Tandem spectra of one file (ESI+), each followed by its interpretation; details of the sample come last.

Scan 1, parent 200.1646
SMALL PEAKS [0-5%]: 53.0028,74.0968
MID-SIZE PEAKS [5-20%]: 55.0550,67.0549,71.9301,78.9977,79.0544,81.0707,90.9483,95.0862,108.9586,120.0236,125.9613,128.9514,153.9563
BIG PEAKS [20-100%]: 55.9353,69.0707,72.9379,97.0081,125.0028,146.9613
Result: Ion formula C11H22NO2+; adduct and structure open. Much of the strong signal is not assigned to this ion. Observed at 22.0 min.

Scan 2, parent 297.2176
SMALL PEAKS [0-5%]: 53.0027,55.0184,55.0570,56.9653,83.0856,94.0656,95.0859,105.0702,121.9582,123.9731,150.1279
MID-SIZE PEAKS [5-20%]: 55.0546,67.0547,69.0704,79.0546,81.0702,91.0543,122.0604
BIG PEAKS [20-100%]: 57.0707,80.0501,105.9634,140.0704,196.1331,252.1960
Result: Neutral losses: CH3NO to 252.1960. By mass alone: 122.0604 C7H8NO+, 91.0543 C7H7+, 81.0702 C6H9+, 80.0501 C5H6N+, 79.0546 C6H7+, 69.0704 C5H9+, 67.0547 C5H7+, 55.0546 C4H7+. No formula scored well. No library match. Observed at 22.0 min.

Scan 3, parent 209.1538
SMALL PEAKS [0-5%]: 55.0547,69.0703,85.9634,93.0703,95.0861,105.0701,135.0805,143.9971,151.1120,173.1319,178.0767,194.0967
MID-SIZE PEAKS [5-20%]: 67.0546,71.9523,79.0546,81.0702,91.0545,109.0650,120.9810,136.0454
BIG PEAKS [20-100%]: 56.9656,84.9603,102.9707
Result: Ion formula probably C13H21O2+. The call may need more than this one scan. Much of the strong signal is not assigned to this ion. Observed at 22.0 min.

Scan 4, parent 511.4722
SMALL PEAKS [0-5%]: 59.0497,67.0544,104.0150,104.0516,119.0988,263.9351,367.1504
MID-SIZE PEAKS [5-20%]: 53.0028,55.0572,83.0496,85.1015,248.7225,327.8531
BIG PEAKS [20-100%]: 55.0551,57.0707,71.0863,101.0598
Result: Ion formula probably C32H63O4+. Class: Fatty Acyls. Confidence 0.75. Observed at 22.0 min.
Peaks:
53.0028: C3HO+
55.0551: C4H7+
57.0707: C4H9+
59.0497: C3H7O+
67.0544: C5H7+
71.0863: C5H11+
83.0496: C5H7O+
85.1015: C6H13+
101.0598: C5H9O2+

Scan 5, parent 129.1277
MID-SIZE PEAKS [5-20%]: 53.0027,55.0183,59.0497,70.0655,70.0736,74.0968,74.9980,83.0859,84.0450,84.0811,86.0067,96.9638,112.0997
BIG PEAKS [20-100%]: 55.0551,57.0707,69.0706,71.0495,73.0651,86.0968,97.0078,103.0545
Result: Neutral losses: C2H6O to 83.0859, C4H8 to 73.0651. By mass alone: 86.0968 C5H12N+, 84.0811 C5H10N+, 83.0859 C6H11+, 74.0968 C4H12N+, 73.0651 C4H9O+, 71.0495 C4H7O+, 70.0655 C4H8N+, 59.0497 C3H7O+. Possible markers: 86.0968 (leucine or isoleucine immonium). No formula scored well. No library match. Observed at 22.0 min.

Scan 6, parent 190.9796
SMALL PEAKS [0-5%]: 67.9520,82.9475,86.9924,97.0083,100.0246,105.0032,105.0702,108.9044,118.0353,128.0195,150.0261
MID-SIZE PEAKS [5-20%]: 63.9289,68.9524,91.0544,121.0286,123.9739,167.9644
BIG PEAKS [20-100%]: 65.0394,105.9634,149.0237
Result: Likely calcium adduct ion: CaC3H7N2O3S+. Confidence 0.53. Observed at 22.0 min.

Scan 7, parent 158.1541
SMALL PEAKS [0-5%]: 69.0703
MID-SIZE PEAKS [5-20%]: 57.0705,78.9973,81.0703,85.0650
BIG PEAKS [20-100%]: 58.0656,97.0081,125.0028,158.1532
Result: Ion formula probably C9H20NO+. The call may need more than this one scan. Much of the strong signal is not assigned to this ion. Observed at 22.0 min.

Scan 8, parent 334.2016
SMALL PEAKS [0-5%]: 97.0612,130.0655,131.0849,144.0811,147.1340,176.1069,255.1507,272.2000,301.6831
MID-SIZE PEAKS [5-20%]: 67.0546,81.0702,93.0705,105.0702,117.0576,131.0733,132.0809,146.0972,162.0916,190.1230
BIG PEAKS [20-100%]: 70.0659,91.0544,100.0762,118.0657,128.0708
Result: Ion C19H28NO4+, likely [M+H]+ of C19H27NO4; structure open. Confidence 0.83. Observed at 22.0 min.
Peaks:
67.0546: C5H7+
70.0659: C4H8N+
81.0702: C6H9+
91.0544: C7H7+
93.0705: C7H9+
100.0762: C5H10NO+
105.0702: C8H9+
118.0657: C8H8N+
128.0708: C6H10NO2+
130.0655: C9H8N+
131.0733: C9H9N+•
132.0809: C9H10N+
144.0811: C10H10N+
146.0972: C10H12N+
162.0916: C10H12NO+
176.1069: C11H14NO+
190.1230: C12H16NO+
Possible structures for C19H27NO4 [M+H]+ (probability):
C=C1CCC2C(CN3CCOCC3)C(=O)OC2C2C1CC1OC12C (0.05)
CC1=CCC23OC2(C)CCC2C(CN4CCOCC4)C(=O)OC2C13 (0.05)
CC1=C2CC3OC3(C)C2C2OC(=O)C(CN3CCOCC3)C2CC1 (0.04)
not listed (0.86)

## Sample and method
Instrument: Thermo-Fisher Q-Orbitrap MS/MS
Preparation in this study: UHPLC-Q-Exactive Orbitrap MS/MS of Chinese medicine extracts.
Study design: Non-targeted UHPLC-Q-Exactive screening of pyrrolizidine alkaloids in Chinese medicinal plants. Runs are plant extracts.
Data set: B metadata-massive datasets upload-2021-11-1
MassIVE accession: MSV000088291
